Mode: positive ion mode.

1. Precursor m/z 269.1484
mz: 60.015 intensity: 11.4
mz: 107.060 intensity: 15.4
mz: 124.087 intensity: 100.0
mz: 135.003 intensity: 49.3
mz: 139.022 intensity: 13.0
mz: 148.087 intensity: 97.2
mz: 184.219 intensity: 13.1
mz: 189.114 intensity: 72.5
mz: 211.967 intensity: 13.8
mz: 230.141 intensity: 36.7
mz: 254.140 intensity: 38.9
Small ions: 148.087 C8H10N3+, 124.087 C6H10N3+, 107.060 C6H7N2+. Formula candidates: C12H18N6Na+ (58% of fragment height). It comes off at 712 s.

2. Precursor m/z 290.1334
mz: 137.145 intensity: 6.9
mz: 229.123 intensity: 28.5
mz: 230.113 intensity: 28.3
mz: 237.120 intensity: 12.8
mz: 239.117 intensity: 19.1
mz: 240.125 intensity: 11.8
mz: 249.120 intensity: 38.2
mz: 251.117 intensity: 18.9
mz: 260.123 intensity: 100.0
Precursor loses CH2O to 260.123, C2H4O2 to 230.113. It comes off at 425 s.

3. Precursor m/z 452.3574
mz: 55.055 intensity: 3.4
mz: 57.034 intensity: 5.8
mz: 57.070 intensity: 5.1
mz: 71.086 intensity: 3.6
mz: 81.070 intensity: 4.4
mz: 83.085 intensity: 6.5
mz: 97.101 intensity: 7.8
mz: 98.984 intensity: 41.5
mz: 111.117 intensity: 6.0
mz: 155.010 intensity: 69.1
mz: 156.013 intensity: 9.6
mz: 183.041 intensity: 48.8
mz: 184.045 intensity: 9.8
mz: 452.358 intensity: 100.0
Small ions: 111.117 C8H15+, 97.101 C7H13+, 83.085 C6H11+, 81.070 C6H9+, 71.086 C5H11+, 57.070 C4H9+. It comes off at 538 s.

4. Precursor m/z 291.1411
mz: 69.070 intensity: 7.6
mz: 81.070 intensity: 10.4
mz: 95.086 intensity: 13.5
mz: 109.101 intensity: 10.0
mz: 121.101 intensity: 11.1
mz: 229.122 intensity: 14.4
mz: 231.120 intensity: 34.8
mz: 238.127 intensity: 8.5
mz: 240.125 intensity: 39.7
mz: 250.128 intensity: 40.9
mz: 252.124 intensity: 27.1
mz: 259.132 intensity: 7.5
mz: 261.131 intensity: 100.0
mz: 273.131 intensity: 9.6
Precursor loses CH2O to 261.131, C2H4O2 to 231.120. Small ions: 121.101 C9H13+, 109.101 C8H13+, 95.086 C7H11+, 81.070 C6H9+. It comes off at 425 s.

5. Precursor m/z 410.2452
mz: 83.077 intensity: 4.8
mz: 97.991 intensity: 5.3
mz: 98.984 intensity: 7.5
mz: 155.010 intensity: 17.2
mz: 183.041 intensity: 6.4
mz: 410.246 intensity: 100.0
The ion is C27H33NNaO+. This ion alone may not settle the call. It comes off at 447 s.

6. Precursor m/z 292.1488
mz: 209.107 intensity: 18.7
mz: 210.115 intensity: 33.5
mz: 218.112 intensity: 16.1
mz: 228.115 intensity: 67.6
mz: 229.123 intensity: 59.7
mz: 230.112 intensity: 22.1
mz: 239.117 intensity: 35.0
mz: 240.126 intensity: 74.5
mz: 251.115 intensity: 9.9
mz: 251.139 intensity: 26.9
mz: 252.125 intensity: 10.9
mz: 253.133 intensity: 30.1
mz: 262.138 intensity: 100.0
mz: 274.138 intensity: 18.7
Precursor loses H2O to 274.138, CH2O to 262.138. It comes off at 422 s.

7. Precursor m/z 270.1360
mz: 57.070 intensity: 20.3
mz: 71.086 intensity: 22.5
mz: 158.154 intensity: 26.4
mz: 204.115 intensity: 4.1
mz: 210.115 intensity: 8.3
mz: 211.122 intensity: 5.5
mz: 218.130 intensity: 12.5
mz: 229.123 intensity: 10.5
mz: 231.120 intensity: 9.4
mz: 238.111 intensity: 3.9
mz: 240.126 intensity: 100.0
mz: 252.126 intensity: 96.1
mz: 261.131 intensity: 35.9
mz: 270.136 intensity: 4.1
Precursor loses H2O to 252.126, CH2O to 240.126. Small ions: 158.154 C9H20NO+, 71.086 C5H11+, 57.070 C4H9+. It comes off at 473 s.

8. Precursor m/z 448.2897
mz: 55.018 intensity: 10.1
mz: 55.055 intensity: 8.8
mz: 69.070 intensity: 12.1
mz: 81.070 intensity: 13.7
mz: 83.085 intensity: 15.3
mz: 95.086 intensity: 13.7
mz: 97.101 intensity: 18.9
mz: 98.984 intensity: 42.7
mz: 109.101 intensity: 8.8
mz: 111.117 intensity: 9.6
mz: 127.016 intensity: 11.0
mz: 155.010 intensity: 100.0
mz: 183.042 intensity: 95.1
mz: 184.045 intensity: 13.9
Small ions: 111.117 C8H15+, 109.101 C8H13+, 97.101 C7H13+, 95.086 C7H11+, 83.085 C6H11+, 81.070 C6H9+, 69.070 C5H9+, 55.055 C4H7+. It comes off at 476 s.

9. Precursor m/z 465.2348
mz: 52.904 intensity: 5.5
mz: 78.016 intensity: 5.8
mz: 124.937 intensity: 81.2
mz: 214.255 intensity: 6.4
mz: 300.860 intensity: 6.1
mz: 447.224 intensity: 100.0 label: C28H29F2N2O+ (H2O lost)
mz: 457.869 intensity: 6.7
mz: 465.234 intensity: 49.7 label: precursor
Ion formula probably C28H31F2N2O2+. It comes off at 436 s.
Ranked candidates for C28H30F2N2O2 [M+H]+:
CC(=O)NCCc1ccccc1-c1ccc(C2CNCCC2(O)c2ccc(F)c(F)c2)c(C)c1 (0.11)
none of these (0.89)

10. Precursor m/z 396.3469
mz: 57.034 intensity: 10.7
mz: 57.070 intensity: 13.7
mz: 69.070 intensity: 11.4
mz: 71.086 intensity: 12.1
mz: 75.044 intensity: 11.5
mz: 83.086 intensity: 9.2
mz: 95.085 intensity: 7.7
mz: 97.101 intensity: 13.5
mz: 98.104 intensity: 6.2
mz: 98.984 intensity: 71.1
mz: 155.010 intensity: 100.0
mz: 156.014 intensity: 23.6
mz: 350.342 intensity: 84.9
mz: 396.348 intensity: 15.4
Ion formula probably C24H46NO3+. Much of the strong signal is not assigned to this ion. It comes off at 417 s.

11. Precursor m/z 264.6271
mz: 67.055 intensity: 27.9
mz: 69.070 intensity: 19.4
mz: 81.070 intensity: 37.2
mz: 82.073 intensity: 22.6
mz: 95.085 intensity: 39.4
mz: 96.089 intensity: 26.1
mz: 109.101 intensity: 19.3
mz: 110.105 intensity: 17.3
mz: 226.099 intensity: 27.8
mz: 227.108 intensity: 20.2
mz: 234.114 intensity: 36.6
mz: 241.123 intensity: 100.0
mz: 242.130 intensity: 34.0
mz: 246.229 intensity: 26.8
Not annotated. It comes off at 467 s.

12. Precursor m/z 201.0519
mz: 64.978 intensity: 25.5
mz: 98.984 intensity: 100.0 label: H4O4P+ (C5H10O2 lost)
mz: 127.015 intensity: 59.8 label: C2H8O4P+ (C3H6O2 lost)
Ion C5H14O6P+, likely [M+H]+ of C5H13O6P; structure open. It comes off at 488 s.
Ranked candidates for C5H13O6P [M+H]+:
2,3-dihydroxypropyl ethyl hydrogen phosphate, CCOP(=O)(O)OCC(O)CO (0.44)
1,3-dihydroxypropan-2-yl ethyl hydrogen phosphate, CCOP(=O)(O)OC(CO)CO (0.08)
1,5-dihydroxypentan-3-yl dihydrogen phosphate, O=P(O)(O)OC(CCO)CCO (0.05)
none of these (0.43)

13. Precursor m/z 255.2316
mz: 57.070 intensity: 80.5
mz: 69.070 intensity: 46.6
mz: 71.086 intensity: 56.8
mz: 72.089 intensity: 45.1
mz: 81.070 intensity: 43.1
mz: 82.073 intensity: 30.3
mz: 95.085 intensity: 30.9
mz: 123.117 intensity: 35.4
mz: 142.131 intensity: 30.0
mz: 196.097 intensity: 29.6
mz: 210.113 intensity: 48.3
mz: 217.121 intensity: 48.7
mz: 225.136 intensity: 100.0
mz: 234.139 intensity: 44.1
Ion C16H31O2+, likely [M+H]+ of C16H30O2; structure open. It comes off at 432 s.

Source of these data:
Source given for the study: environmental samples
Acquired on: Q Exactive
Run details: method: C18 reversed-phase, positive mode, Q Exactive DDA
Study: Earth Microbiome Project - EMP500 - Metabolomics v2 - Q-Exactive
